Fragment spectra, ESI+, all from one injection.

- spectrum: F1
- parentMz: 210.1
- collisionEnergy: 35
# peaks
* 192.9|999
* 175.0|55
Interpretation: Tentative composition C6H12NO7+. This ion alone may not settle the call. Eluted at 10.0 min.

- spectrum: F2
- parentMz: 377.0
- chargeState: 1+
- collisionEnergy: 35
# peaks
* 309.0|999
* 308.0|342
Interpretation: Reads as inorganic or metal-containing ion. A better scan would help confirm this. (p = 0.78). Eluted at 10.0 min.

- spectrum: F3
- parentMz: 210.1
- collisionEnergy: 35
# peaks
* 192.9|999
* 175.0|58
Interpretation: Tentative composition C6H12NO7+. This ion alone may not settle the call. Eluted at 10.1 min.

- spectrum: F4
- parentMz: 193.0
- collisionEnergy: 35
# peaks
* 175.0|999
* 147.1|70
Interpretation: Tentative composition C6H9O7+. This ion alone may not settle the call. Eluted at 10.1 min.

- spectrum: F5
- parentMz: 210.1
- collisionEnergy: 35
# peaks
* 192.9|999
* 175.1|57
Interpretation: Tentative composition C6H12NO7+. This ion alone may not settle the call. Eluted at 10.1 min.

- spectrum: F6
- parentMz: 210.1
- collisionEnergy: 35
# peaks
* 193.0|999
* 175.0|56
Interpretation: The ion is C6H12NO7+. This ion alone may not settle the call. Eluted at 10.1 min.

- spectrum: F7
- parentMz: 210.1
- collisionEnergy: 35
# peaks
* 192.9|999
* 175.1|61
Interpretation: The ion is C6H12NO7+. This ion alone may not settle the call. Eluted at 10.2 min.

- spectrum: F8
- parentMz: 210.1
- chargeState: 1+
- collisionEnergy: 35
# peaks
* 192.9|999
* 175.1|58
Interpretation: Tentative composition C6H12NO7+. This ion alone may not settle the call. Eluted at 10.2 min.

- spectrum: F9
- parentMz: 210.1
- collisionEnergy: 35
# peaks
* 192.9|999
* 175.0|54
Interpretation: Tentative composition C6H12NO7+. This ion alone may not settle the call. Eluted at 10.2 min.

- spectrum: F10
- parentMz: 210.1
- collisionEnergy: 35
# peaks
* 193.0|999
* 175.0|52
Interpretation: Tentative composition C6H12NO7+. This ion alone may not settle the call. Eluted at 10.2 min.

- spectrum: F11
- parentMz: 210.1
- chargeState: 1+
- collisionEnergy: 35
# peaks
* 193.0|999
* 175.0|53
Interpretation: Tentative composition C6H12NO7+. This ion alone may not settle the call. Eluted at 10.3 min.

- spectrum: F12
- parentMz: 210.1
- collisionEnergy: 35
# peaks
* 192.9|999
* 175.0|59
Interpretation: Tentative composition C6H12NO7+. This ion alone may not settle the call. Eluted at 10.3 min.

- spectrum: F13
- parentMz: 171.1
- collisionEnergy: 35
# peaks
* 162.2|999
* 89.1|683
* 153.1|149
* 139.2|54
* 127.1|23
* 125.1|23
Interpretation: Tentative composition C7H11N2O3+. A better scan would help confirm this. Eluted at 10.8 min.

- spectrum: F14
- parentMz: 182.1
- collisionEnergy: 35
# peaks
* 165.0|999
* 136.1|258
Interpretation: The ion is C9H12NO3+. A better scan would help confirm this. Eluted at 12.0 min.

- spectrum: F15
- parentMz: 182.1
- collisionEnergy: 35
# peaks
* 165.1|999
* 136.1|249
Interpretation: The ion is C9H12NO3+. A better scan would help confirm this. Eluted at 12.0 min.

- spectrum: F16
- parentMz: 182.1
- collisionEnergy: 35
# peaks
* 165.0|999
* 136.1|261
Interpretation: The ion is C9H12NO3+. A better scan would help confirm this. Eluted at 12.1 min.

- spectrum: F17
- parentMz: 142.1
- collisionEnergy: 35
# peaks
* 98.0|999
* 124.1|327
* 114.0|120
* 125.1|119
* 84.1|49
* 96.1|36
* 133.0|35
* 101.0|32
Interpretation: Tentative composition C6H12N3O+. A better scan would help confirm this. Eluted at 12.7 min.

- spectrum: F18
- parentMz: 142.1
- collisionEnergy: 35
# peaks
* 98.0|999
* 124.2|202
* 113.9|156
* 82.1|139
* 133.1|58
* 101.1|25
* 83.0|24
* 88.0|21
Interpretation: Tentative composition C6H12N3O+. A better scan would help confirm this. (p = 0.84). Eluted at 13.1 min.

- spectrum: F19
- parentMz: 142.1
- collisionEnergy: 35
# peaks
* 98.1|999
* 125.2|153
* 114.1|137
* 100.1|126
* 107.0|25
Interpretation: Tentative composition C6H12N3O+. A better scan would help confirm this. Eluted at 13.8 min.

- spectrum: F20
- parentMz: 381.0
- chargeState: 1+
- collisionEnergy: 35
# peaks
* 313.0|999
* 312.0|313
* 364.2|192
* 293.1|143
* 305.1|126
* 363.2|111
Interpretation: Reads as inorganic or metal-containing ion. A better scan would help confirm this. (p = 0.78). Eluted at 14.0 min.

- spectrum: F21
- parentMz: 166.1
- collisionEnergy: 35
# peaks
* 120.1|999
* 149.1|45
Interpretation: Tentative composition C9H12NO2+. A better scan would help confirm this. Eluted at 14.2 min.

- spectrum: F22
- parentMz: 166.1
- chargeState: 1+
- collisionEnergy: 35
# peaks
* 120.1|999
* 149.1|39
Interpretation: Tentative composition C9H12NO2+. Eluted at 14.2 min.

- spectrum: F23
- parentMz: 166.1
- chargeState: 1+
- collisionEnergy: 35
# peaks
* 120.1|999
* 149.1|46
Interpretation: Tentative composition C9H12NO2+. Eluted at 14.3 min.

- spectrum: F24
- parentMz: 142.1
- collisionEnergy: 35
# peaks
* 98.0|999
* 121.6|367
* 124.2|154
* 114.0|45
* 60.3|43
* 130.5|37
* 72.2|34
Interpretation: The ion is C6H12N3O+. A better scan would help confirm this. Eluted at 14.3 min.

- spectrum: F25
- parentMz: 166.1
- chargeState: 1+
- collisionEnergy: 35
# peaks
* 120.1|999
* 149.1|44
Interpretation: Tentative composition C9H12NO2+. A better scan would help confirm this. Eluted at 14.3 min.

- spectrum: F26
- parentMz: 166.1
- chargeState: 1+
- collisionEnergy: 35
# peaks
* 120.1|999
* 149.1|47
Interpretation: Tentative composition C9H12NO2+. A better scan would help confirm this. Eluted at 14.3 min.

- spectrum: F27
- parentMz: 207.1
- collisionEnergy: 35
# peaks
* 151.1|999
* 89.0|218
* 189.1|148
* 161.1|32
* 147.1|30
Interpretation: Tentative composition C11H15N2O2+. This ion alone may not settle the call. Eluted at 14.4 min.

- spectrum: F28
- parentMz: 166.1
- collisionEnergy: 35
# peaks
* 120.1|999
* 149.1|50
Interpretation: Tentative composition C9H12NO2+. Eluted at 14.4 min.

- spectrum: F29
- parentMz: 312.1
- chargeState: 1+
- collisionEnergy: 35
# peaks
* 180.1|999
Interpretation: Tentative composition C12H18N5O5+. A better scan would help confirm this. (p = 0.88). Eluted at 14.4 min.
Structure candidates for C12H17N5O5 [M+H]+, most likely first: N2,N2-Dimethylguanosine, CN(C)c1nc2c(ncn2C2OC(CO)C(O)C2O)c(=O)[nH]1, p=0.26; OCCNc1ncnc2c1ncn2C1OC(CO)C(O)C1O, p=0.04; CCNc1nc2c(ncn2C2OC(CO)C(O)C2O)c(=O)[nH]1, p=0.03; something else, p=0.67

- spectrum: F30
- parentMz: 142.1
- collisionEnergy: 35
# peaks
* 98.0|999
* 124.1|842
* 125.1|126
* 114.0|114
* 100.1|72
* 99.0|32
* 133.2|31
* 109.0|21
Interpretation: Tentative composition C6H12N3O+. A better scan would help confirm this. Eluted at 14.6 min.

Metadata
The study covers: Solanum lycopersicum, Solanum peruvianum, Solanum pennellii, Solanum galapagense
MS platform: LTQ-FT (Thermo Fisher Scientific)
This injection: organism: Solanum habrochaites; cultivar: LA1777; tissue: fruit
Title: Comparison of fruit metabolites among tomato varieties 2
